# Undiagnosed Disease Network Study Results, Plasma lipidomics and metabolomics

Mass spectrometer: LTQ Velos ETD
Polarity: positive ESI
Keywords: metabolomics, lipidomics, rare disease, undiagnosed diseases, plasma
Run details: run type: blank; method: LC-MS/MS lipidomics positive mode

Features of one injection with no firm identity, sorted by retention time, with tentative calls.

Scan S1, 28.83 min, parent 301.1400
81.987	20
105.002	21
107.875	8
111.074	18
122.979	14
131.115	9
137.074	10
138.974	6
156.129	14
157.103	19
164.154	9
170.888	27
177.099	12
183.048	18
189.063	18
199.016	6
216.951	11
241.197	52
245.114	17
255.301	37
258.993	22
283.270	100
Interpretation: The ion is C16H22NaO4+. A better scan would help confirm this.

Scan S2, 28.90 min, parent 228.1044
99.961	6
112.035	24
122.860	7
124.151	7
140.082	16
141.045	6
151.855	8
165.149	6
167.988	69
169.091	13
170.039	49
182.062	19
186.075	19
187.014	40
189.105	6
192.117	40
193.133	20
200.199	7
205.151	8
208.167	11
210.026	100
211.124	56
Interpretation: Mass differences fit C2H6O to 182.062. Formula: undetermined. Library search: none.

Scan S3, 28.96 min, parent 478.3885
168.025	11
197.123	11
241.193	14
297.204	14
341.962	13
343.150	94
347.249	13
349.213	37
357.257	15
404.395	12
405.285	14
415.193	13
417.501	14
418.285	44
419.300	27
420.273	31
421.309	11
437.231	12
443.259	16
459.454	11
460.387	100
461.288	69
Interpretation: Tentative composition C29H52NO4+. A better scan would help confirm this. Much of the strong signal is not assigned to this ion.

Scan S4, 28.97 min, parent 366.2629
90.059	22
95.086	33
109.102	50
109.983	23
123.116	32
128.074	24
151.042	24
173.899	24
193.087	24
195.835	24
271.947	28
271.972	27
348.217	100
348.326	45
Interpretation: Tentative composition C21H36NO4+. A better scan would help confirm this.

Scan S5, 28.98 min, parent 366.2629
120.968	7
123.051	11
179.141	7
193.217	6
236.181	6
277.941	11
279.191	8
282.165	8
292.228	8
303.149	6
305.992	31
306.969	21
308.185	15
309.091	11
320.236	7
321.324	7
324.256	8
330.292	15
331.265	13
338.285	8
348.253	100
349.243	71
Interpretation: Tentative composition C21H36NO4+. Much of the strong signal is not assigned to this ion.

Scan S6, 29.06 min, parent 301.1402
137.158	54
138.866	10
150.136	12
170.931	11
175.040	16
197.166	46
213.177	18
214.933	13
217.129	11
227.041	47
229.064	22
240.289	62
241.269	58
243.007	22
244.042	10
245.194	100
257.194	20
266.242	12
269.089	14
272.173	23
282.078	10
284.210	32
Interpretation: Tentative composition C16H22NaO4+. A better scan would help confirm this.

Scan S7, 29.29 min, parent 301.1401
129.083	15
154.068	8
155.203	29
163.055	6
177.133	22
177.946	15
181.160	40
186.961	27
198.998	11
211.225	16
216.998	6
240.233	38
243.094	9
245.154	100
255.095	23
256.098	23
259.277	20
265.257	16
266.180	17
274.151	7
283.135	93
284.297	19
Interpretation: Tentative composition C16H22NaO4+. A better scan would help confirm this.

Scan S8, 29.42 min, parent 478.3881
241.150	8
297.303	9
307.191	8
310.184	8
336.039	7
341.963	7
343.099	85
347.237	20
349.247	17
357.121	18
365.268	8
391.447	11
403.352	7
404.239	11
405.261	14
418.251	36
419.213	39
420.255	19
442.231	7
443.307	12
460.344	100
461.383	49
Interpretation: Tentative composition C29H52NO4+. Much of the strong signal is not assigned to this ion.

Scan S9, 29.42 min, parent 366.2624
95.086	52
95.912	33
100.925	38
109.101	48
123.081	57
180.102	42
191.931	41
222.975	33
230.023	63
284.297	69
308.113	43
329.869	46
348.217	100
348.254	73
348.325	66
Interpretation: Tentative composition C21H36NO4+. A better scan would help confirm this.

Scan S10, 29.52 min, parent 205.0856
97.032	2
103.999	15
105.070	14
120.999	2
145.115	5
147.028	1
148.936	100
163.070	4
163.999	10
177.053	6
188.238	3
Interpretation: Tentative composition C12H13O3+. A better scan would help confirm this. Much of the strong signal is not assigned to this ion.

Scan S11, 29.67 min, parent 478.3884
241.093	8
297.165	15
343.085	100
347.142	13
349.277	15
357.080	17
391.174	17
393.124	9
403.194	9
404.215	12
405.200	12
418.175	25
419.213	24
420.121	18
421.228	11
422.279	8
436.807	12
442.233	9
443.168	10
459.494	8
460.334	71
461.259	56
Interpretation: Tentative composition C29H52NO4+. Much of the strong signal is not assigned to this ion.

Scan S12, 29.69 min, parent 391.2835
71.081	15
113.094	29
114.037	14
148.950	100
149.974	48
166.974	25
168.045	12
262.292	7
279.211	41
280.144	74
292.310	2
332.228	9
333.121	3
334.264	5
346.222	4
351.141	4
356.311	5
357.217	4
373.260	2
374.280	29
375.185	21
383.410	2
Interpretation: Tentative composition C24H39O4+. Much of the strong signal is not assigned to this ion.

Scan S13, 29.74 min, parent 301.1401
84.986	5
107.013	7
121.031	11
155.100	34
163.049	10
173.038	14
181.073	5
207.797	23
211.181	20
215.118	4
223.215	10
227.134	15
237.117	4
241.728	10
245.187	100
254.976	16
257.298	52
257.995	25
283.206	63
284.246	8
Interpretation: Tentative composition C16H22NaO4+. A better scan would help confirm this.

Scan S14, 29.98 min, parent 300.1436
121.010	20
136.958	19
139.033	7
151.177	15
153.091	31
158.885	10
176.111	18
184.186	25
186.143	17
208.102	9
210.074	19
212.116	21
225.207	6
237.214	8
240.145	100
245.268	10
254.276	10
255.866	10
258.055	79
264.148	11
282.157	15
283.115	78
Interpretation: Tentative composition C14H22NO6+.

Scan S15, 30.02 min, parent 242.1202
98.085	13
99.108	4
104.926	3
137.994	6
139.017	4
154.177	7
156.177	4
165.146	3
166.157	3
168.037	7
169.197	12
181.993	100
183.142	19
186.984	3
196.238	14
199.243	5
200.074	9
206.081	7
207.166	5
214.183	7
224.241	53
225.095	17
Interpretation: Tentative composition C12H20NO2S+. A better scan would help confirm this. Much of the strong signal is not assigned to this ion.

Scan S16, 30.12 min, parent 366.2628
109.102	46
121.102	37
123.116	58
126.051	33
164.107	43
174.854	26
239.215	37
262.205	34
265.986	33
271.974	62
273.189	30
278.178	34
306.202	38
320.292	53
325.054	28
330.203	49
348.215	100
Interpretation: Tentative composition C21H36NO4+. A better scan would help confirm this.

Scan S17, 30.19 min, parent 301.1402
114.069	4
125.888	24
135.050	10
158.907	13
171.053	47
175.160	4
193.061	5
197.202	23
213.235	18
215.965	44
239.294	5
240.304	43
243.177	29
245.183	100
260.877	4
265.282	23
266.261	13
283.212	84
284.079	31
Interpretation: Tentative composition C16H22NaO4+. A better scan would help confirm this.

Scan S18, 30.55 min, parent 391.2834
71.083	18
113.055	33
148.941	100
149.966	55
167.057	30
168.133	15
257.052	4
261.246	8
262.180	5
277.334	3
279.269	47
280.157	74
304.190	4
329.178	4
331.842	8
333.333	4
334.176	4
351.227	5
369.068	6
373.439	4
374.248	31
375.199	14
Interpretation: Tentative composition C24H39O4+. A better scan would help confirm this. Much of the strong signal is not assigned to this ion.

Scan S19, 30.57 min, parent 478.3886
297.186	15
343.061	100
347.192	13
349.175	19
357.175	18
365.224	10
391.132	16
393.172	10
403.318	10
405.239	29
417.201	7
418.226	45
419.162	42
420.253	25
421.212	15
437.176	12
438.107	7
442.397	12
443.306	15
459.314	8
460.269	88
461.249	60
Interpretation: Tentative composition C29H52NO4+. Much of the strong signal is not assigned to this ion.

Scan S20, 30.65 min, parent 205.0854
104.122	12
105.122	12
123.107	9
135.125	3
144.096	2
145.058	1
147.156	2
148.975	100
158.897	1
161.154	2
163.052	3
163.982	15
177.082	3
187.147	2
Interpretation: Tentative composition C12H13O3+. A better scan would help confirm this. Much of the strong signal is not assigned to this ion.

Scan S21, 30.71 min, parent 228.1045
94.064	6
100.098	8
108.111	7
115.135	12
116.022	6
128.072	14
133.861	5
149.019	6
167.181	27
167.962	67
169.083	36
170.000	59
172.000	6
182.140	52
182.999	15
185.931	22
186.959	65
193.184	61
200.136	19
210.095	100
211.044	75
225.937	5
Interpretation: Mass differences fit H2O to 210.095. Fragments with one fitting formula: 128.072 C6H10NO2+. Formula: undetermined. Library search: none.

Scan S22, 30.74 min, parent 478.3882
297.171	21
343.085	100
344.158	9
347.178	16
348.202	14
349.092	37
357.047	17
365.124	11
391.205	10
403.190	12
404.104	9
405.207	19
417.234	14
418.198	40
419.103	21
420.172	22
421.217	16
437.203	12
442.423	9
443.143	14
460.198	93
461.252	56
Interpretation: Tentative composition C29H52NO4+. Much of the strong signal is not assigned to this ion.
